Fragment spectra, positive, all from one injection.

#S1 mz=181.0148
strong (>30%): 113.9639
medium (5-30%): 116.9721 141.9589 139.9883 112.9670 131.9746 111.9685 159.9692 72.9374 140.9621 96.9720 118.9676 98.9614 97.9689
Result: Likely inorganic or metal-containing ion. RT = 500 s

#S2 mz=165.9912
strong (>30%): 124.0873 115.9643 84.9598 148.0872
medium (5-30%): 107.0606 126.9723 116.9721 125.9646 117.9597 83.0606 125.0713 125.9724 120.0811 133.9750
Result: Likely inorganic or metal-containing ion. A better scan would help confirm this. RT = 500 s

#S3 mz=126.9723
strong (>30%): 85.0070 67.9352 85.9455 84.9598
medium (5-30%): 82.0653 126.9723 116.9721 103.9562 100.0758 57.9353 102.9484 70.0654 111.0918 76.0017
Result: Likely inorganic or metal-containing ion. A better scan would help confirm this. RT = 501 s

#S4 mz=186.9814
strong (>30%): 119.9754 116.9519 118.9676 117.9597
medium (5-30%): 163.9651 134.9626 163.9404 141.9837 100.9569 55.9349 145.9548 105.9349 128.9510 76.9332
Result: Likely inorganic or metal-containing ion. RT = 502 s

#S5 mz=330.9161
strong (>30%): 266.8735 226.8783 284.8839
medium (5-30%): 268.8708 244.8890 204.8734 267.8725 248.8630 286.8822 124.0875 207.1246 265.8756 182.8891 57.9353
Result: Likely inorganic or metal-containing ion. RT = 502 s

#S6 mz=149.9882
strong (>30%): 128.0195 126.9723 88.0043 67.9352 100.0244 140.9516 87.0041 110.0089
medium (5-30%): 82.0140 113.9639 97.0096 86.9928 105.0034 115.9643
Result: Likely inorganic or metal-containing ion. A better scan would help confirm this. RT = 503 s

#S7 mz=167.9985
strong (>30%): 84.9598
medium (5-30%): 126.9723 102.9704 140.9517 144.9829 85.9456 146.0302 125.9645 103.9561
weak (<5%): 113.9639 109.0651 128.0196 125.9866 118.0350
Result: Likely inorganic or metal-containing ion. RT = 503 s

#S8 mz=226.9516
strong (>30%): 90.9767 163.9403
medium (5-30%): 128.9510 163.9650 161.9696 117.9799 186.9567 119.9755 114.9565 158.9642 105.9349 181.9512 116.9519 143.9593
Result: Likely inorganic or metal-containing ion. RT = 504 s

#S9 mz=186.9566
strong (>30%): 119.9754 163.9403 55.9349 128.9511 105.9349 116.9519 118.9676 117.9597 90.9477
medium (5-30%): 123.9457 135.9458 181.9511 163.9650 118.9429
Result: Likely inorganic or metal-containing ion. RT = 506 s

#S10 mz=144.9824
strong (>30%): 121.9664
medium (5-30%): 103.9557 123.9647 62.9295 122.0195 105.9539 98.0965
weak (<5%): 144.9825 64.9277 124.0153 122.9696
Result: Likely inorganic or metal-containing ion. RT = 506 s

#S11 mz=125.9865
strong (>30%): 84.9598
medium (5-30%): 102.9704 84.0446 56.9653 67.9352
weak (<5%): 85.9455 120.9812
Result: Likely calcium adduct ion: CaC3H4NO2+. RT = 507 s

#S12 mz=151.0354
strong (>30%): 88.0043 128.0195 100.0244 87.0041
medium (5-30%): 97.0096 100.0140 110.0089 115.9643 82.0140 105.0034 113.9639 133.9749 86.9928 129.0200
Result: Likely magnesium adduct ion: MgC5H7N2O2+. A better scan would help confirm this. RT = 507 s

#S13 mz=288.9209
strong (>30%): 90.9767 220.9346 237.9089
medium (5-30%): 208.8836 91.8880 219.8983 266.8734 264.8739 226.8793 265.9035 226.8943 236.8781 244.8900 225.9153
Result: Likely inorganic or metal-containing ion. RT = 507 s

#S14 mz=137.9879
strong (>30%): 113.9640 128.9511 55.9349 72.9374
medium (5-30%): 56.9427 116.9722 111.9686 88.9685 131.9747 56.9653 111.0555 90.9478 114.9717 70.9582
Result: Likely inorganic or metal-containing ion. RT = 509 s

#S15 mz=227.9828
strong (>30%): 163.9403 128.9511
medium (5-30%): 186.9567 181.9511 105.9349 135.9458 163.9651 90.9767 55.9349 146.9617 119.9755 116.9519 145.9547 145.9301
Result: Likely inorganic or metal-containing ion. RT = 510 s

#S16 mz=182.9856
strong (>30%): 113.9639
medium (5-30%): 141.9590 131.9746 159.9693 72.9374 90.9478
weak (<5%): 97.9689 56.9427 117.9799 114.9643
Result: Likely inorganic or metal-containing ion. RT = 510 s

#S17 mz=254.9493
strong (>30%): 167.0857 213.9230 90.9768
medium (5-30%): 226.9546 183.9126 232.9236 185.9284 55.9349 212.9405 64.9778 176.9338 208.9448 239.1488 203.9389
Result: Likely inorganic or metal-containing ion. RT = 510 s

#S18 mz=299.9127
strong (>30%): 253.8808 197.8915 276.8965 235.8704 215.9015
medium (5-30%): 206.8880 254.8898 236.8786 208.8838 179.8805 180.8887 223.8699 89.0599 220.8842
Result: Likely inorganic or metal-containing ion. RT = 512 s

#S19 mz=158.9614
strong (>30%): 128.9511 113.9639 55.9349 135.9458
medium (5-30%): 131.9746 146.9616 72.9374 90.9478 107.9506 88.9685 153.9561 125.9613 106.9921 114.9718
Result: Likely inorganic or metal-containing ion. RT = 512 s

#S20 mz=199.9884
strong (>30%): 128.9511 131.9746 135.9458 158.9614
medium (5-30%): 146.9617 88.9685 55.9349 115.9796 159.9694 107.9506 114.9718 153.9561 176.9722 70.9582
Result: Likely inorganic or metal-containing ion. RT = 512 s

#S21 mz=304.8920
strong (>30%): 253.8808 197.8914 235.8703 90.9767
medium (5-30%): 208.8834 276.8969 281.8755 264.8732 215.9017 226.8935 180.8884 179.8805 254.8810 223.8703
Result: Likely inorganic or metal-containing ion. RT = 513 s

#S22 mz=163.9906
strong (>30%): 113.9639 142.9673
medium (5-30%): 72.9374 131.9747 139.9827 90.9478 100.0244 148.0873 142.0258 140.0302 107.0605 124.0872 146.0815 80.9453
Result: Likely iron adduct ion: FeC5H6N3+. RT = 514 s

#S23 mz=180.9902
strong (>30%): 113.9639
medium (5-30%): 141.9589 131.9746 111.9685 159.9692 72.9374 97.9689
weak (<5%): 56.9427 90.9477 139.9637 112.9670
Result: Likely inorganic or metal-containing ion. RT = 514 s

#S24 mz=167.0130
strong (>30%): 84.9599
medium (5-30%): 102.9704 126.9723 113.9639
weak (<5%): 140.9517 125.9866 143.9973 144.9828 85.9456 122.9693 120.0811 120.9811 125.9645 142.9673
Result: Likely inorganic or metal-containing ion. RT = 515 s

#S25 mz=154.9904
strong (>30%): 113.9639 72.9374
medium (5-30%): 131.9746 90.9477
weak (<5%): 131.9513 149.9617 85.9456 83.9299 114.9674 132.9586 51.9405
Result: Likely inorganic or metal-containing ion. RT = 517 s

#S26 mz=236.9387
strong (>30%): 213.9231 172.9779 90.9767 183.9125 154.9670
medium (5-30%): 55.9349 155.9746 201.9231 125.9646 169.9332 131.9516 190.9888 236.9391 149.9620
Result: Likely inorganic or metal-containing ion. RT = 518 s

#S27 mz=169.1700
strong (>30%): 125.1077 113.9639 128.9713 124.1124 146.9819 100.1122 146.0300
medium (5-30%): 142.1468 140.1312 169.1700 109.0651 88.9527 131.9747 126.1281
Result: Ion formula probably C10H21N2+. This spectrum alone may not be enough to confirm it. Some main peaks are unassigned, so the spectrum may be mixed. RT = 518 s

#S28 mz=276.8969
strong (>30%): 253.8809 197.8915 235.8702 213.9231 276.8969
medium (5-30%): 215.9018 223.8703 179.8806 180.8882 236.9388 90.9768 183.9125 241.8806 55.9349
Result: Likely inorganic or metal-containing ion. RT = 518 s

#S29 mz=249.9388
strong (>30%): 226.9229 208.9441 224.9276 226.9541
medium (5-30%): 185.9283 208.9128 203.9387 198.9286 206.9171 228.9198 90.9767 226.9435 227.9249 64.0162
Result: Likely inorganic or metal-containing ion. RT = 518 s

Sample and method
Organism or sample type: Homo sapiens
MS platform: Q Exactive
Study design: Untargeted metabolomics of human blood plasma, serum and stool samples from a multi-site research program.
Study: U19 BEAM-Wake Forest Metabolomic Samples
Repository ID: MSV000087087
